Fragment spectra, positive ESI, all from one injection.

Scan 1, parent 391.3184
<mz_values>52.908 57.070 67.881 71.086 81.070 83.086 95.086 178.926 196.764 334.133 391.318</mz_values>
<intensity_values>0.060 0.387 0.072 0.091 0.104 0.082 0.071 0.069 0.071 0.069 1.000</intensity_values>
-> Ion formula probably C23H44NaO3+. Estimated probability 0.55. Elutes at 5.8 min.
Candidates for C23H44O3 [M+Na]+, with the chance of each: Methyl 13-oxodocosanoate, CCCCCCCCCC(=O)CCCCCCCCCCCC(=O)OC, p=0.17; methyl 11-oxodocosanoate, CCCCCCCCCCCC(=O)CCCCCCCCCC(=O)OC, p=0.07; methyl 12-oxodocosanoate, CCCCCCCCCCC(=O)CCCCCCCCCCC(=O)OC, p=0.05; methyl 15-oxodocosanoate, CCCCCCCC(=O)CCCCCCCCCCCCCC(=O)OC, p=0.05; methyl 14-oxodocosanoate, CCCCCCCCC(=O)CCCCCCCCCCCCC(=O)OC, p=0.05; not listed, p=0.61
Assigned peaks: 391.318 precursor; 95.086 C7H11+; 83.086 C6H11+; 81.070 C6H9+; 71.086 C5H11+; 57.070 C4H9+

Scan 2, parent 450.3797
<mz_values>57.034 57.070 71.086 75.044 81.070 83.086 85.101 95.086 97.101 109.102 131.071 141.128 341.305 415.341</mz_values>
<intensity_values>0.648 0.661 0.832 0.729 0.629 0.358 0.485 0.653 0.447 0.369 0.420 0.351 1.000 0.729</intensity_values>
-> [M+NH4]+ of C24H48O6; a weak lead is 3-(2,3-Dihydroxypropoxy)-2-hydroxypropyl stearate, CCCCCCCCCCCCCCCCCC(=O)OCC(O)COCC(O)CO or something close to it. Likely class: Glycerolipids. Estimated probability 0.52. Elutes at 5.8 min.
Candidates for C24H48O6 [M+NH4]+, with the chance of each: 3-(2,3-Dihydroxypropoxy)-2-hydroxypropyl stearate, CCCCCCCCCCCCCCCCCC(=O)OCC(O)COCC(O)CO, p=0.52; CCCCCCCCCCCCCCCCCC(=O)OC(CO)COCC(O)CO, p=0.09; CC(C)CCCCCCCCCCCCCCC(=O)OCC(O)COCC(O)CO, p=0.05; [2-(2,3-dihydroxypropoxy)-3-hydroxypropyl] octadecanoate, CCCCCCCCCCCCCCCCCC(=O)OCC(CO)OCC(O)CO, p=0.03; not listed, p=0.31
Assigned peaks: 415.341 C24H47O5+ (H2O + NH3 lost); 341.305 C21H41O3+; 141.128 C9H17O+; 131.071 C6H11O3+; 109.102 C8H13+; 97.101 C7H13+; 95.086 C7H11+; 85.101 C6H13+; 83.086 C6H11+; 81.070 C6H9+; 75.044 C3H7O2+; 71.086 C5H11+; 57.070 C4H9+; 57.034 C3H5O+

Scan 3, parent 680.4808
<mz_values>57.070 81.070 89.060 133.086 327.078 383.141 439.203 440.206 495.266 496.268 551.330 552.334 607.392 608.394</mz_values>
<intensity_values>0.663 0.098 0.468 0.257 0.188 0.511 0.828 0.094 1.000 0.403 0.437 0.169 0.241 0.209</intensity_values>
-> [M+NH4]+ of C42H63O4P; best candidate, uncertain: Tris(2,4-di-tert-butylphenyl)phosphate, CC(C)(C)c1ccc(OP(=O)(Oc2ccc(C(C)(C)C)cc2C(C)(C)C)Oc2ccc(C(C)(C)C)cc2C(C)(C)C)c(C(C)(C)C)c1. Likely class: Organic phosphoric acids and derivatives. Estimated probability 0.53. Elutes at 6.1 min.
Candidates for C42H63O4P [M+NH4]+, with the chance of each: Tris(2,4-di-tert-butylphenyl)phosphate, CC(C)(C)c1ccc(OP(=O)(Oc2ccc(C(C)(C)C)cc2C(C)(C)C)Oc2ccc(C(C)(C)C)cc2C(C)(C)C)c(C(C)(C)C)c1, p=0.53; tris(3,5-ditert-butylphenyl) phosphate, CC(C)(C)c1cc(OP(=O)(Oc2cc(C(C)(C)C)cc(C(C)(C)C)c2)Oc2cc(C(C)(C)C)cc(C(C)(C)C)c2)cc(C(C)(C)C)c1, p=0.06; not listed, p=0.41
Assigned peaks: 607.392 C38H56O4P+ (C4H11N lost); 551.330 C34H48O4P+; 495.266 C30H40O4P+; 439.203 C26H32O4P+; 383.141 C22H24O4P+; 327.078 C18H16O4P+; 81.070 C6H9+; 57.070 C4H9+

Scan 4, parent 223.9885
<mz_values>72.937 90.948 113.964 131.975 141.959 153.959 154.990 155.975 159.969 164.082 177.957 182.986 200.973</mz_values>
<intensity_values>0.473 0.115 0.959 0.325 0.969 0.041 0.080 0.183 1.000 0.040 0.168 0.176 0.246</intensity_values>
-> Reads as inorganic or metal-containing ion. Estimated probability 0.80. Elutes at 6.0 min.

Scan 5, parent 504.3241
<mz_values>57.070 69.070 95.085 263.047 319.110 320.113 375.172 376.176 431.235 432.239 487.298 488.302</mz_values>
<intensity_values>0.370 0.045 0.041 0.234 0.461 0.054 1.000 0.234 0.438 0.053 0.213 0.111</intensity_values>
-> [M+NH4]+ of C29H43O4P; best candidate, uncertain: CC(C)(C)c1cc2c(c(C(C)(C)C)c1)OP(=O)(O)Oc1c(cc(C(C)(C)C)cc1C(C)(C)C)C2. Estimated probability 0.59. Elutes at 5.9 min.
Candidates for C29H43O4P [M+NH4]+, with the chance of each: CC(C)(C)c1cc2c(c(C(C)(C)C)c1)OP(=O)(O)Oc1c(cc(C(C)(C)C)cc1C(C)(C)C)C2, p=0.59; not listed, p=0.41
Assigned peaks: 487.298 C29H44O4P+ (NH3 lost); 431.235 C25H36O4P+ (C4H11N lost); 375.172 C21H28O4P+; 319.110 C17H20O4P+; 263.047 C13H12O4P+; 95.085 C7H11+; 69.070 C5H9+; 57.070 C4H9+

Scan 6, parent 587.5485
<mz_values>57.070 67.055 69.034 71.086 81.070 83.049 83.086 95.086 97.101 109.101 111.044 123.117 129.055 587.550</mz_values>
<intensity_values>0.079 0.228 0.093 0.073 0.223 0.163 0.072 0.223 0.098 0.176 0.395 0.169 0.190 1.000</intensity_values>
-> Ion formula probably C36H72N2NaO2+. Another ion of the same compound would help confirm this. Estimated probability 0.73. Elutes at 5.8 min.
Assigned peaks: 587.550 precursor; 123.117 C9H15+; 111.044 C6H7O2+; 109.101 C8H13+; 97.101 C7H13+; 95.086 C7H11+; 83.086 C6H11+; 83.049 C5H7O+; 81.070 C6H9+; 71.086 C5H11+; 69.034 C4H5O+; 67.055 C5H7+; 57.070 C4H9+

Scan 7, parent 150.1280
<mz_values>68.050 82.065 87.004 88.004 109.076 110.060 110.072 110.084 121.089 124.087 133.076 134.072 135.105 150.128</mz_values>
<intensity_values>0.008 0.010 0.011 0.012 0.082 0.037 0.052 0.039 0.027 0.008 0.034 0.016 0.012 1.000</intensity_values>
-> Ion formula probably C10H16N+. Elutes at 6.1 min.

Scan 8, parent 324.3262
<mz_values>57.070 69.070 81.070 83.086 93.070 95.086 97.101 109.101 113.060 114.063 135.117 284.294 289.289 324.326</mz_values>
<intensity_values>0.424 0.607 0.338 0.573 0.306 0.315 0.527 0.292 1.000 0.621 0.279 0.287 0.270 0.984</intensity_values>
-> Composition C21H42NO+; not identified further. Likely class: Fatty Acyls. Estimated probability 1.00. Elutes at 6.0 min.
Assigned peaks: 324.326 precursor; 289.289 C21H37+ (H2O + NH3 lost); 284.294 C18H38NO+ (C3H4 lost); 135.117 C10H15+; 109.101 C8H13+; 97.101 C7H13+; 95.086 C7H11+; 93.070 C7H9+; 83.086 C6H11+; 81.070 C6H9+; 69.070 C5H9+; 57.070 C4H9+

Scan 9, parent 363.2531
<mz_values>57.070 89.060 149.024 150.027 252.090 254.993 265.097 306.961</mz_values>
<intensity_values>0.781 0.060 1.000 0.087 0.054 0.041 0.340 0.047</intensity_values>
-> [M+H]+ of C22H34O4; a weak lead is Diheptyl phthalate, CCCCCCCOC(=O)c1ccccc1C(=O)OCCCCCCC or something close to it. Likely class: Benzene and substituted derivatives. Estimated probability 0.63. Elutes at 5.8 min.
Candidates for C22H34O4 [M+H]+, with the chance of each: Diisoheptyl phthalate, CC(C)CCCCOC(=O)c1ccccc1C(=O)OCCCCC(C)C, p=0.30; Diheptyl phthalate, CCCCCCCOC(=O)c1ccccc1C(=O)OCCCCCCC, p=0.13; bis(4,4-dimethylpentyl) benzene-1,2-dicarboxylate, CC(C)(C)CCCOC(=O)c1ccccc1C(=O)OCCCC(C)(C)C, p=0.08; bis(2-ethylpentyl) benzene-1,2-dicarboxylate, CCCC(CC)COC(=O)c1ccccc1C(=O)OCC(CC)CCC, p=0.05; bis(4-methylhexyl) benzene-1,2-dicarboxylate, CCC(C)CCCOC(=O)c1ccccc1C(=O)OCCCC(C)CC, p=0.05; not listed, p=0.39
Assigned peaks: 149.024 C8H5O3+; 57.070 C4H9+

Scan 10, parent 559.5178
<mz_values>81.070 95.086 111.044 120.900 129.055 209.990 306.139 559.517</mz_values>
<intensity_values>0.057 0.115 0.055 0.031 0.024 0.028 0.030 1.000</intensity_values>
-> [M+Na]+ of C34H68N2O2; a weak lead is N-[2-(hexadecanoylamino)ethyl]hexadecanamide, CCCCCCCCCCCCCCCC(=O)NCCNC(=O)CCCCCCCCCCCCCCC or something close to it. Likely class: Fatty Acyls. Another ion of the same compound would help confirm this. Estimated probability 0.62. Elutes at 5.8 min.
Assigned peaks: 559.517 precursor; 111.044 C6H7O2+; 95.086 C7H11+; 81.070 C6H9+

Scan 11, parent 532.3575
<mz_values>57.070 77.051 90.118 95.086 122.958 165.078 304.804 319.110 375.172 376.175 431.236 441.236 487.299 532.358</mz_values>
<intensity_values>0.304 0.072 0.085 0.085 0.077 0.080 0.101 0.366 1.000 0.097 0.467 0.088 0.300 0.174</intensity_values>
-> Losses from the precursor: C2H7N to 487.299. Fragments with one fitting formula: 95.086 C7H11+, 57.070 C4H9+. Elutes at 5.9 min.

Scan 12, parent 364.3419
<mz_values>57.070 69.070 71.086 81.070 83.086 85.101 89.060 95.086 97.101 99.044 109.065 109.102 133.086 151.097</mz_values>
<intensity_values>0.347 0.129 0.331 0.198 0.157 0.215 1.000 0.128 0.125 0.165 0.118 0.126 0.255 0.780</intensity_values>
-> [M+NH4]+ of C20H42O4; a weak lead is 2-[2-(2-tetradecoxyethoxy)ethoxy]ethanol, CCCCCCCCCCCCCCOCCOCCOCCO or something close to it. Likely class: Organooxygen compounds. Estimated probability 0.61. Elutes at 5.7 min.
Candidates for C20H42O4 [M+NH4]+, with the chance of each: 2-[2-(2-tetradecoxyethoxy)ethoxy]ethanol, CCCCCCCCCCCCCCOCCOCCOCCO, p=0.61; not listed, p=0.39
Assigned peaks: 151.097 C6H15O4+; 109.102 C8H13+; 109.065 C7H9O+; 99.044 C5H7O2+; 97.101 C7H13+; 95.086 C7H11+; 85.101 C6H13+; 83.086 C6H11+; 81.070 C6H9+; 71.086 C5H11+; 69.070 C5H9+; 57.070 C4H9+

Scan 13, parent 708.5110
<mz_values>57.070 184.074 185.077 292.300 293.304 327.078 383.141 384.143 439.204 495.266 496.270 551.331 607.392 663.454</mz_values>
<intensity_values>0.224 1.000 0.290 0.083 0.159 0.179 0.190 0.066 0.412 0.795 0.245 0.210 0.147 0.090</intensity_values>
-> Fragments with one fitting formula: 57.070 C4H9+. Elutes at 5.9 min.

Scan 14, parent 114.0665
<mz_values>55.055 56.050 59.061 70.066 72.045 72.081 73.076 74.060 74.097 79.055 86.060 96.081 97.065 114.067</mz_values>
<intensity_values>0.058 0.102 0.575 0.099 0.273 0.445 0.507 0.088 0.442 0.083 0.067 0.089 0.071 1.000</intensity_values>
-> Ion formula probably C4H8N3O+. Elutes at 6.0 min.

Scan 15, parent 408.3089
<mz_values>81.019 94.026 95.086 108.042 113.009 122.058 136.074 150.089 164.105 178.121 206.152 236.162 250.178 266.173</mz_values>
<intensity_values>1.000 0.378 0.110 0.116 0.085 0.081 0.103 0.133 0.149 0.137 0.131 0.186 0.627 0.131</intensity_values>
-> Fragments with one fitting formula: 95.086 C7H11+. Elutes at 5.8 min.

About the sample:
Sample origin: Mus musculus
Acquired on: Q Exactive
This injection: material: blood plasma; time: 10 weeks
Study: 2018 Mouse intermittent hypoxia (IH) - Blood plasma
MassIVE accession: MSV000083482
